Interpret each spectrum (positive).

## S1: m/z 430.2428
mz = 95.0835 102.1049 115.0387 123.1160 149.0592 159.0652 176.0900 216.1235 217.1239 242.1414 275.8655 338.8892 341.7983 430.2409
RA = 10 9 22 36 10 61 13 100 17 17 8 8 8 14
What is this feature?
Ion formula probably C21H36NO8+. A better scan would help confirm this. Estimated probability 0.69. Retention time: 205 s.
Peak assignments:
430.2409 C21H36NO8+ precursor
216.1235 C10H18NO4+
159.0652 C7H11O4+
149.0592 C9H9O2+
123.1160 C9H15+
115.0387 C5H7O3+

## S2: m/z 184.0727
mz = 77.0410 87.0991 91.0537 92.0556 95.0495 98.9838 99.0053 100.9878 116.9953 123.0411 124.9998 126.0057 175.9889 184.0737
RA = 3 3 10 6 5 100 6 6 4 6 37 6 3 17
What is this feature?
Likely Phosphocholine, C[N+](C)(C)CCOP(=O)([O-])O (C5H15NO4P, [M]+). Estimated probability 0.90. Retention time: 21 s.
Peak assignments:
184.0737 C5H15NO4P+ precursor
124.9998 C2H6O4P+
98.9838 H4O4P+
Chance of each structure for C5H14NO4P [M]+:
Phosphocholine, C[N+](C)(C)CCOP(=O)([O-])O: 90%
none of these: 10%

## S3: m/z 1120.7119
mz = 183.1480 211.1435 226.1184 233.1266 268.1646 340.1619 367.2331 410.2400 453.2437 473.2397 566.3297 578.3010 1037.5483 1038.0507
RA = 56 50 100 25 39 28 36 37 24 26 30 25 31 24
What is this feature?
Not annotated. Retention time: 280 s.

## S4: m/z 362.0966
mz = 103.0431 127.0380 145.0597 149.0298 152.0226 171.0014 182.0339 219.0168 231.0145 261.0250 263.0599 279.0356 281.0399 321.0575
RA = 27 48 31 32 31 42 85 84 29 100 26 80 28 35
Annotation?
Neutral losses: C6H12O6 to 182.0339. Low-mass fragments fit 145.0597 C5H9N2O3+. Retention time: 54 s.

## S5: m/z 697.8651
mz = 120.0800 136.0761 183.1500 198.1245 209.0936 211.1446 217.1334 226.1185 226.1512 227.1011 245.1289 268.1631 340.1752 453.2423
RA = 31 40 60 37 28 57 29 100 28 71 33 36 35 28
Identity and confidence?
Low-mass fragments fit 136.0761 C8H10NO+, 120.0800 C8H10N+. Retention time: 284 s.

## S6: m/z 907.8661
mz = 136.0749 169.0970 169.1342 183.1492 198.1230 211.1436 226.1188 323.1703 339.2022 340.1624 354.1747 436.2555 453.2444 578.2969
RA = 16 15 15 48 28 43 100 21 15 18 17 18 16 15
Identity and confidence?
Low-mass fragments fit 169.0970 C8H13N2O2+. Retention time: 304 s.

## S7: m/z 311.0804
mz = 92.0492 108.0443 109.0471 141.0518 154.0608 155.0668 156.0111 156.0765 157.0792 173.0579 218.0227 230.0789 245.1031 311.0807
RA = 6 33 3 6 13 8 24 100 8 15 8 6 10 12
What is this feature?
Likely Sulfadimethoxine, COc1cc(NS(=O)(=O)c2ccc(N)cc2)nc(OC)n1 (C12H14N4O4S, [M+H]+). Likely class: Benzene and substituted derivatives. Estimated probability 0.78. Retention time: 233 s.
Peak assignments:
311.0807 C12H15N4O4S+ precursor
245.1031 C12H13N4O2+
218.0227 C6H8N3O4S+ (piece *S(=O)(=O)Nc1cc(OC)nc(OC)n1)
173.0579 C9H7N3O+•
156.0765 C6H10N3O2+ (piece *Nc1cc(OC)nc(OC)n1)
156.0111 C6H6NO2S+ (piece *S(=O)(=O)c1ccc(N)cc1)
154.0608 C6H8N3O2+ (piece *Nc1cc(OC)nc(OC)n1)
108.0443 C6H6NO+
92.0492 C6H6N+ (piece *c1ccc(N)cc1)
Chance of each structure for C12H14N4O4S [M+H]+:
Sulfadimethoxine, COc1cc(NS(=O)(=O)c2ccc(N)cc2)nc(OC)n1: 78%
sulphamoprine, COc1cc(OC)nc(NS(=O)(=O)c2ccc(N)cc2)n1: 9%
Sulfadoxine, COc1ncnc(NS(=O)(=O)c2ccc(N)cc2)c1OC: 5%
none of these: 8%

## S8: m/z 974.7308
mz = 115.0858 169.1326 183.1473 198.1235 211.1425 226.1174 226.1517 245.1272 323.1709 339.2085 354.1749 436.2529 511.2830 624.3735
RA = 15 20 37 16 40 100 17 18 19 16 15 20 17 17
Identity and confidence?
Low-mass fragments fit 115.0858 C5H11N2O+. Retention time: 299 s.

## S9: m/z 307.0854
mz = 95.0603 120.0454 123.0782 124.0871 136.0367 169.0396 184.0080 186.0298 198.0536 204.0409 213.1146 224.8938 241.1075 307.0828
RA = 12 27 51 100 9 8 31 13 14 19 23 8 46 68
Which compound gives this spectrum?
Tentative formulas, best first: C13H15N4O3S+ (71% of fragment height). The first would be C13H14N4O3S as [M+H]+. Assuming C13H15N4O3S+: fragments: 241.1075 C13H13N4O+, 204.0409 C9H6N3O3+, 124.0871 C6H10N3+, 95.0603 C5H7N2+. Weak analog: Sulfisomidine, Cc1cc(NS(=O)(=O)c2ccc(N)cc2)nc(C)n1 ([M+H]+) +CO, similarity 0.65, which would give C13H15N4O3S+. Retention time: 155 s.

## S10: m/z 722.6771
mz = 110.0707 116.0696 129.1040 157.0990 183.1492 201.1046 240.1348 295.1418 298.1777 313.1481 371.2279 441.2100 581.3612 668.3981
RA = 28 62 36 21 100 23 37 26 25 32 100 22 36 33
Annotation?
Low-mass fragments fit 116.0696 C5H10NO2+, 110.0707 C5H8N3+. Retention time: 201 s.

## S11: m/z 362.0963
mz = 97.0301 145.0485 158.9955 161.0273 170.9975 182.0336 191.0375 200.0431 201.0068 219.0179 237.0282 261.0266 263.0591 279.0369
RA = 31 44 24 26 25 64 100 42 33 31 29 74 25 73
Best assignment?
Neutral losses: C6H10O5 to 200.0431, C6H12O6 to 182.0336. Retention time: 23 s.

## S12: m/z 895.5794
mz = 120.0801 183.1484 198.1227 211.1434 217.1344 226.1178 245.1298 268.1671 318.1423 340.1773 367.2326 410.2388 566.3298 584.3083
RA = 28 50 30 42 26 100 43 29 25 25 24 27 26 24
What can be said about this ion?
Low-mass fragments fit 120.0801 C8H10N+. Retention time: 290 s.

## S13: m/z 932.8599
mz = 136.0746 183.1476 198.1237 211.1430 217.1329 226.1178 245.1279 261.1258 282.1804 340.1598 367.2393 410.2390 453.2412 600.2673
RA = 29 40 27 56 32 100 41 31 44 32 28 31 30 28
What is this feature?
Ion formula probably C59H114NO6+. A better scan would help confirm this. Retention time: 295 s.

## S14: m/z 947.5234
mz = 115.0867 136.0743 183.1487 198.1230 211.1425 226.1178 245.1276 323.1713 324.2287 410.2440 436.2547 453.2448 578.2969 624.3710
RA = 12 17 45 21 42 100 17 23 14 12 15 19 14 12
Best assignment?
Low-mass fragments fit 115.0867 C5H11N2O+. Retention time: 300 s.

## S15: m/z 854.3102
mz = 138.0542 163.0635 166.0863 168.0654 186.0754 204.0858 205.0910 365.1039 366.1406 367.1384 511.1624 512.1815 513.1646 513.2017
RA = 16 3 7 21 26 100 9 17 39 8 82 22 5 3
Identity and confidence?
[M+H]+ of C32H55NO25; probably Glycan LNFP I, CC(=O)NC1C(OC2C(O)C(CO)OC(OC3C(CO)OC(O)C(O)C3O)C2O)OC(CO)C(O)C1OC1OC(CO)C(O)C(O)C1OC1OC(C)C(O)C(O)C1O or a near isomer. Likely class: Organooxygen compounds. A better scan would help confirm this. Estimated probability 0.85. Retention time: 30 s.
Peak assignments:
512.1815 C16H34NO17+
511.1624 C20H31O15+
367.1384 C18H23O8+
366.1406 C14H24NO10+
365.1039 C24H15NO3+•
204.0858 C8H14NO5+
186.0754 C8H12NO4+
168.0654 C8H10NO3+
166.0863 C9H12NO2+
138.0542 C7H8NO2+
Chance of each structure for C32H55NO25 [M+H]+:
CC(=O)NC1C(OC2C(CO)OC(OC3C(CO)OC(O)C(O)C3O)C(O)C2O)OC(CO)C(OC2OC(CO)C(O)C(O)C2O)C1OC1OC(C)C(O)C(O)C1O: 4%
Glycan LNFP III, CC(=O)NC1C(OC2C(O)C(CO)OC(OC3C(CO)OC(O)C(O)C3O)C2O)OC(CO)C(OC2OC(CO)C(O)C(O)C2O)C1OC1OC(C)C(O)C(O)C1O: 4%
Glycan LNFP I, CC(=O)NC1C(OC2C(O)C(CO)OC(OC3C(CO)OC(O)C(O)C3O)C2O)OC(CO)C(O)C1OC1OC(CO)C(O)C(O)C1OC1OC(C)C(O)C(O)C1O: 4%
Lacto-N-fucopentaose-2, CC(=O)NC1C(OC2C(O)C(CO)OC(OC(C(O)CO)C(O)C(O)C=O)C2O)OC(CO)C(OC2OC(C)C(O)C(O)C2O)C1OC1OC(CO)C(O)C(O)C1O: 4%
CC(=O)NC1C(OC2C(O)C(CO)OC(OC3C(CO)OC(O)C(O)C3O)C2O)OC(CO)C(OC2OC(C)C(O)C(O)C2O)C1OC1OC(CO)C(O)C(O)C1O: 3%
none of these: 81%

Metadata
Species: Homo sapiens
Mass spectrometer: maXis
Extract: methanol-water (4:1)
Clinical group: healthy
Method: positive ESI, C18 RP-UPLC, maXis Impact, 5 uL injection
Material: breast milk
Keywords: breast milk, GNPS, SEED CMI
Accession: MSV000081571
